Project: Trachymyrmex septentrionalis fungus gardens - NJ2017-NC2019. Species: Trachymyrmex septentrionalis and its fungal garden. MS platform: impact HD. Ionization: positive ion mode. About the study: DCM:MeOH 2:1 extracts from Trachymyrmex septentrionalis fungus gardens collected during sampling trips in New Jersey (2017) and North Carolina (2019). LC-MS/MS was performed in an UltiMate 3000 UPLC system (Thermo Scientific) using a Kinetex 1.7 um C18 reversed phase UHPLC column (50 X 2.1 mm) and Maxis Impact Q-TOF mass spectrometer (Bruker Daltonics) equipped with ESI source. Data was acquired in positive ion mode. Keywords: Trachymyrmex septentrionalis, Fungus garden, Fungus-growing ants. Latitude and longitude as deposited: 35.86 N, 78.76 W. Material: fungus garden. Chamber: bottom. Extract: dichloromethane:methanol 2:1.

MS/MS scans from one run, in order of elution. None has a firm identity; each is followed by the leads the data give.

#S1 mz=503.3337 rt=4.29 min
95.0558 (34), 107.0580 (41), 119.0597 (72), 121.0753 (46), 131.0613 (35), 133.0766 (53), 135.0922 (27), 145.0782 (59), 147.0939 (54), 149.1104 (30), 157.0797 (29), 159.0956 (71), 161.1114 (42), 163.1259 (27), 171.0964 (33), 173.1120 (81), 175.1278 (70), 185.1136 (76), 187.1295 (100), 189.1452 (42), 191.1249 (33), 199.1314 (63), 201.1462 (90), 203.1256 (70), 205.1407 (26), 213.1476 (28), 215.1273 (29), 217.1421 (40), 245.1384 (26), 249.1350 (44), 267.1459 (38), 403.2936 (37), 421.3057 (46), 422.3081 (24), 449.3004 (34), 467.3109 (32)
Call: Mass differences fit 2 H2O to 467.3109, 3 H2O to 449.3004. Fragments with one fitting formula: 135.0922 C8H11N2+. No confident formula. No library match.

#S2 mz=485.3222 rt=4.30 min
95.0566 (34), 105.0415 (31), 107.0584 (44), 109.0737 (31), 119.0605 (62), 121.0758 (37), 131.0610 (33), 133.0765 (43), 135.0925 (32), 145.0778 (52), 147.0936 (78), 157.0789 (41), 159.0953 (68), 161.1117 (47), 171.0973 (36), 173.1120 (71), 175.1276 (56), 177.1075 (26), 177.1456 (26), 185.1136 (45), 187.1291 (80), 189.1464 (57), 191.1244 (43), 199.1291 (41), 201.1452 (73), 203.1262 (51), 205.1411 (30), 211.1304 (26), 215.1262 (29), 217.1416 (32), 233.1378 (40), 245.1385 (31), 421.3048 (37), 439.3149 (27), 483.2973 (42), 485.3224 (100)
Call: Mass differences fit CH2O2 to 439.3149, CH2O2 + H2O to 421.3048. Fragments with one fitting formula: 121.0758 C7H9N2+, 119.0605 C7H7N2+. No confident formula. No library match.

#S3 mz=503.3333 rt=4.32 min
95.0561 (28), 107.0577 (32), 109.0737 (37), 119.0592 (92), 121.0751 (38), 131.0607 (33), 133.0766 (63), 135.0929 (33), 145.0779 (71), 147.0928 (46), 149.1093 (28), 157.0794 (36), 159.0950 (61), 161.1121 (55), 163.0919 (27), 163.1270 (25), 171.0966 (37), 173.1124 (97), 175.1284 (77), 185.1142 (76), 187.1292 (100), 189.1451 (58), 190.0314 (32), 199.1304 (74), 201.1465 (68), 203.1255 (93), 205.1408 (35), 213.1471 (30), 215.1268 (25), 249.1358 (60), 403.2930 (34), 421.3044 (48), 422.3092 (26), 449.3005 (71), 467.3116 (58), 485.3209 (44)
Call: Mass differences fit H2O to 485.3209, 2 H2O to 467.3116, 3 H2O to 449.3005. Fragments with one fitting formula: 131.0607 C8H7N2+. No confident formula. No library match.

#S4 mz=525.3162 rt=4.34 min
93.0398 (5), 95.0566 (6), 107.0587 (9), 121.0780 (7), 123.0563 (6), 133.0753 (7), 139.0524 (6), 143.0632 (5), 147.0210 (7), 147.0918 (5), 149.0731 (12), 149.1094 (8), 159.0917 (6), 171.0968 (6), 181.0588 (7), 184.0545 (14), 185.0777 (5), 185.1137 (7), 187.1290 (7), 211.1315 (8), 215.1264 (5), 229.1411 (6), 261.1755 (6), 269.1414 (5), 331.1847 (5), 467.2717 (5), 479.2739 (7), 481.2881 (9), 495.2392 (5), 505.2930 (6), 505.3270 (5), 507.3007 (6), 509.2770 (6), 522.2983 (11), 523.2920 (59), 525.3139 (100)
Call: Mass differences fit C2H6O to 479.2739. Fragments with one fitting formula: 159.0917 C10H11N2+, 147.0918 C9H11N2+. No confident formula. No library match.

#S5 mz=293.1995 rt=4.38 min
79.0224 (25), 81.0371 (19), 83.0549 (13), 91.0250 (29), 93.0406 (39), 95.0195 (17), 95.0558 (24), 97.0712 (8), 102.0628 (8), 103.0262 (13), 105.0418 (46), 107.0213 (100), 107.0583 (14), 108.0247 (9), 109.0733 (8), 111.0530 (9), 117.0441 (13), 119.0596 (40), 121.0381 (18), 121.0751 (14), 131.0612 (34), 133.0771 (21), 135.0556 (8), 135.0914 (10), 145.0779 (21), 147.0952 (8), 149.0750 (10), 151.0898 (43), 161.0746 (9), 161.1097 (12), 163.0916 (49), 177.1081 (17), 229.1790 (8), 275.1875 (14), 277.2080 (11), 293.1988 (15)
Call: Mass differences fit H2O to 275.1875. Fragments with one fitting formula: 135.0914 C8H11N2+. No confident formula. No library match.

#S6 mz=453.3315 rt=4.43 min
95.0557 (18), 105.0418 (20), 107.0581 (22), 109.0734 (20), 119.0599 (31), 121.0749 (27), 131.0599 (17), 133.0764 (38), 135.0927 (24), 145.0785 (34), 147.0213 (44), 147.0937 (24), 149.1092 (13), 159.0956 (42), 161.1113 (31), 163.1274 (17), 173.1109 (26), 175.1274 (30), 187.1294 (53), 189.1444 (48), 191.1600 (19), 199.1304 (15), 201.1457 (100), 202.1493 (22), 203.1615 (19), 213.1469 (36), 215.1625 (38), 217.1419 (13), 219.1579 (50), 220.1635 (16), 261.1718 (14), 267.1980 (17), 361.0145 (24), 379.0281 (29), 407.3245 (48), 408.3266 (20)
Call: Mass differences fit CH2O2 to 407.3245. Fragments with one fitting formula: 133.0764 C8H9N2+, 131.0599 C8H7N2+, 119.0599 C7H7N2+. No confident formula. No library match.

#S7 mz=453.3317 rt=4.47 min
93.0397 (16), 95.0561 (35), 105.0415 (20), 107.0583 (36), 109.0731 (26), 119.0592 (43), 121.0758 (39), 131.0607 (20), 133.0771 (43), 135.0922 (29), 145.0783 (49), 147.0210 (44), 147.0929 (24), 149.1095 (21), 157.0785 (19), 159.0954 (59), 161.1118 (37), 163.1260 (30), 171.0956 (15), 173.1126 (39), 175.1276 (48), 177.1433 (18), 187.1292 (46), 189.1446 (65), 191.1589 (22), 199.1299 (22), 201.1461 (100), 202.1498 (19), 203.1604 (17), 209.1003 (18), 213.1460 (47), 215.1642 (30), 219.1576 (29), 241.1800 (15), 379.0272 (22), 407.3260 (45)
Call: Mass differences fit CH2O2 to 407.3260. Fragments with one fitting formula: 131.0607 C8H7N2+, 121.0758 C7H9N2+. No confident formula. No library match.

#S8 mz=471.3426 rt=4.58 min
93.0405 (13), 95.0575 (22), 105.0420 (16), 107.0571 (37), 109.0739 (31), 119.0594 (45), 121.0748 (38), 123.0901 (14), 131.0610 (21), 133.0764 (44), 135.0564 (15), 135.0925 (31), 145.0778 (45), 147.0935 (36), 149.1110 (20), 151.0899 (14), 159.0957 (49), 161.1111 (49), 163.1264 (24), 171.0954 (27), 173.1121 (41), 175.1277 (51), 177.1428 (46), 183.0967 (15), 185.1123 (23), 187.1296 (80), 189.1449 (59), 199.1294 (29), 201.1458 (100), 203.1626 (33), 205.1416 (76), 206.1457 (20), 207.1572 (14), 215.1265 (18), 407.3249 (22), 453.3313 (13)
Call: Mass differences fit H2O to 453.3313, CH2O2 + H2O to 407.3249. Fragments with one fitting formula: 133.0764 C8H9N2+. No confident formula. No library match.

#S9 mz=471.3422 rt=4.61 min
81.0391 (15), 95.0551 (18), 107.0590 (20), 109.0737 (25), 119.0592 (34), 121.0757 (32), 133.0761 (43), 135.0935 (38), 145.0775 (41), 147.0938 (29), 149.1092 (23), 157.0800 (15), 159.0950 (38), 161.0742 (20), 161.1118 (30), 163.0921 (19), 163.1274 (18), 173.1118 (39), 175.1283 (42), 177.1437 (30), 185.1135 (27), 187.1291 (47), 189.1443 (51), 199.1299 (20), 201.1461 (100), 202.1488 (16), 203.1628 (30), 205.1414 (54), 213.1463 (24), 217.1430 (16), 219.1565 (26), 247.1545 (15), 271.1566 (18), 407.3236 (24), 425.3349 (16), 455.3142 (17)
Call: Mass differences fit CH2O2 to 425.3349. Fragments with one fitting formula: 133.0761 C8H9N2+, 121.0757 C7H9N2+. No confident formula. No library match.

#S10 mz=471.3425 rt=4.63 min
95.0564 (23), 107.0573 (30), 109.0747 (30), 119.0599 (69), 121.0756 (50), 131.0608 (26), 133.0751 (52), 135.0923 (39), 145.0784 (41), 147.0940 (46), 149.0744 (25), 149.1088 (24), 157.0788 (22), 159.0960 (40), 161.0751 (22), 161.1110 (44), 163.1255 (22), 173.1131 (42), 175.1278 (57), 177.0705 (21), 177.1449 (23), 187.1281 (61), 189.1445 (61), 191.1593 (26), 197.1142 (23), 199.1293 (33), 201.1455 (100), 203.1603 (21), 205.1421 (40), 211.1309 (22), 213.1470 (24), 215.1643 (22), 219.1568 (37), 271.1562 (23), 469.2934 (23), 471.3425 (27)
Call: Fragments with one fitting formula: 131.0608 C8H7N2+, 121.0756 C7H9N2+. No confident formula. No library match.

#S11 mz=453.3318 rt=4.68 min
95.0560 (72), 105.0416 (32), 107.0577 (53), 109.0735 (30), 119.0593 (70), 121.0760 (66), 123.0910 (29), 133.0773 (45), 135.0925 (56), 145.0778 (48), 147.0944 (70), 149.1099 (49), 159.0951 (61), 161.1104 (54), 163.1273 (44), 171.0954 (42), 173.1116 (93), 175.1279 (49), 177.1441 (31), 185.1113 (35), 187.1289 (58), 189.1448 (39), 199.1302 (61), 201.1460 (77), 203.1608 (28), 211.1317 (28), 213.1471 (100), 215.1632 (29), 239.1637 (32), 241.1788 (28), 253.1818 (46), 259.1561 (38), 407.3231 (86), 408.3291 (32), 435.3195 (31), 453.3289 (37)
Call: Mass differences fit H2O to 435.3195. Fragments with one fitting formula: 121.0760 C7H9N2+. No confident formula. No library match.

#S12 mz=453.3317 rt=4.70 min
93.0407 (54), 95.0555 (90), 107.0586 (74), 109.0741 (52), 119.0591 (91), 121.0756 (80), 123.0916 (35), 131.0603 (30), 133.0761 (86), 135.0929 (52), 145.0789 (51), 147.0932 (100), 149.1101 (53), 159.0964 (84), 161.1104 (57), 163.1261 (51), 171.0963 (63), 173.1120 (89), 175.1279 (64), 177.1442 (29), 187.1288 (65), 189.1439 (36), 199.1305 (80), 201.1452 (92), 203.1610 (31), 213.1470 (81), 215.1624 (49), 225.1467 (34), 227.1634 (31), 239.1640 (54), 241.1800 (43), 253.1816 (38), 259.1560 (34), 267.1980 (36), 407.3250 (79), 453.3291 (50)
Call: Mass differences fit CH2O2 to 407.3250. Fragments with one fitting formula: 133.0761 C8H9N2+, 131.0603 C8H7N2+, 123.0916 C7H11N2+, 121.0756 C7H9N2+. No confident formula. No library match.

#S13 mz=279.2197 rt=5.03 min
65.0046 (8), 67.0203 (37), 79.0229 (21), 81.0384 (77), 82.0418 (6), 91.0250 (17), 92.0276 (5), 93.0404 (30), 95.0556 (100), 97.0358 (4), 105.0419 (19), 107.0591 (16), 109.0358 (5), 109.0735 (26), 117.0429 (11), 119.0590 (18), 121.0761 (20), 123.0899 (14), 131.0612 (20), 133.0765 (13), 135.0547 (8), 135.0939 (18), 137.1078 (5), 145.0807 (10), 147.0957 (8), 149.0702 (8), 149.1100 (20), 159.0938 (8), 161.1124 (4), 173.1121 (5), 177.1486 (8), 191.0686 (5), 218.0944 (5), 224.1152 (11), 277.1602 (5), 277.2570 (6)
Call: Fragments with one fitting formula: 137.1078 C8H13N2+, 133.0765 C8H9N2+, 121.0761 C7H9N2+. No confident formula. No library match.

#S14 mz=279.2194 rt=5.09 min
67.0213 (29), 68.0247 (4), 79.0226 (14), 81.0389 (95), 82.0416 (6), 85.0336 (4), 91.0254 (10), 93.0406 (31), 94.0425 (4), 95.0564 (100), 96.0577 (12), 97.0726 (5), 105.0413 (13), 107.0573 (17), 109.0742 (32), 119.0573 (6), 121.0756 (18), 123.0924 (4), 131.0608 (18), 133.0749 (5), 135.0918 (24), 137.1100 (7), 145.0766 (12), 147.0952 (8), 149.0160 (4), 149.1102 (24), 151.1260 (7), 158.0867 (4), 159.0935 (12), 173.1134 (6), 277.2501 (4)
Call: Fragments with one fitting formula: 135.0918 C8H11N2+, 121.0756 C7H9N2+. No confident formula. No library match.

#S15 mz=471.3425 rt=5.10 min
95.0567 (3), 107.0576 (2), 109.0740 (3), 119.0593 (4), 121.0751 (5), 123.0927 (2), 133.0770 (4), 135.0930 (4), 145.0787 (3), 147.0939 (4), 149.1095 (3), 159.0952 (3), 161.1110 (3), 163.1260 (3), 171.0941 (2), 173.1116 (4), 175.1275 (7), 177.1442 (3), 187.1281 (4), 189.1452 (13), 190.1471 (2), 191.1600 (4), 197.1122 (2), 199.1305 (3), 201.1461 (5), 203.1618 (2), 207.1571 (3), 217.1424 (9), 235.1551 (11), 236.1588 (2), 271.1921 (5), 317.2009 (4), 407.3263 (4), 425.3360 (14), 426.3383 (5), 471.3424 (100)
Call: Mass differences fit CH2O2 to 425.3360, CH2O2 + H2O to 407.3263. No confident formula. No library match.

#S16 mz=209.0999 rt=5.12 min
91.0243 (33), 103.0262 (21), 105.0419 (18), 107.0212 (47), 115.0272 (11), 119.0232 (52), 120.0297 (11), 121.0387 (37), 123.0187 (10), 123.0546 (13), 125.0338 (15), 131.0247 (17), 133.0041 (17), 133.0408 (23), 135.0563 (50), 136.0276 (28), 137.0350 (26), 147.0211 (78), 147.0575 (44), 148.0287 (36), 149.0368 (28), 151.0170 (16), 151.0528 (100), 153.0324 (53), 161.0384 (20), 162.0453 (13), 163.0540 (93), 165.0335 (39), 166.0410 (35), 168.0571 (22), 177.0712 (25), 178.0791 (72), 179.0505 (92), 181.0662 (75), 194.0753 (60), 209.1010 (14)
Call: Best ion formula, uncertain: C12H17OS+. The call may need more than this one scan. Some main peaks are unassigned, so the spectrum may be mixed.
